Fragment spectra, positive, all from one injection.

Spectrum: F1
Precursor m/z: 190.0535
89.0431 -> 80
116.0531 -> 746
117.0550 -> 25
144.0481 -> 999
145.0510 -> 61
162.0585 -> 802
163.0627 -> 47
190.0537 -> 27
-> Likely metal adduct ion. (p = 0.68). RT = 218 s

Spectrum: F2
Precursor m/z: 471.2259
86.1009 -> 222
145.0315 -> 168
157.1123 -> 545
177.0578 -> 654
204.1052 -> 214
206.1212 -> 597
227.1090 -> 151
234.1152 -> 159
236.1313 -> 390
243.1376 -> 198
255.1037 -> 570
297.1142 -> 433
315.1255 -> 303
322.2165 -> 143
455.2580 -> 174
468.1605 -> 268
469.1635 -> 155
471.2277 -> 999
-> Likely formula C24H30N4O6 ([M+H]+, ion C24H31N4O6+). (p = 0.90). RT = 219 s.
Peak formulas, by exact mass: 471.2277: C24H31N4O6+ precursor; 315.1255: C18H19O5+; 297.1142: C18H17O4+; 255.1037: C16H15O3+; 236.1313: C13H18NO3+; 234.1152: C13H16NO3+; 227.1090: C15H15O2+; 206.1212: C12H16NO2+; 204.1052: C12H14NO2+
Chance of each structure for C24H30N4O6 [M+H]+: 22% Cc1oc2c(C)c3oc(=O)c(CCC(=O)NC(CCCNC(=N)N)C(=O)O)c(C)c3cc2c1C (in silico); 78% none of these

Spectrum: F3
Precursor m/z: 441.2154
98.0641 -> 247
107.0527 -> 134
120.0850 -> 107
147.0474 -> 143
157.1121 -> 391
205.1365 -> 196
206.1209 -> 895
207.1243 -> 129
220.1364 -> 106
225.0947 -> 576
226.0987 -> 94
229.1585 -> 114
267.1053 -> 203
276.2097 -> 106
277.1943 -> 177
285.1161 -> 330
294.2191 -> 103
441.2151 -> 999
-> Ion formula probably C21H30N4NaO5+. This ion alone may not settle the call. (p = 0.52). RT = 222 s.
Peak formulas, by exact mass: 441.2151: C21H30N4NaO5+ precursor; 276.2097: C16H26N3O+; 220.1364: C13H18NO2+; 206.1209: C12H16NO2+; 205.1365: C12H17N2O+

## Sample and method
Organism: Mus musculus
Mass spectrometer: impact
Study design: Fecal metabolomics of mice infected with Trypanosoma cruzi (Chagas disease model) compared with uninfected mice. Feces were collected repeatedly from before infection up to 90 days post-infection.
Health: Chagas disease (infected)
Time: day 24 post-infection
Material: feces
Method: LC-MS C18 positive ESI, maXis Impact
Latitude and longitude as deposited: 32.84 N, 117.26 W
Infection phase: post
Treatment: Trypanosoma cruzi infection (CL+Luc)
Extract: 50% methanol
Tags: Chagas, fecal, Trypanosoma cruzi
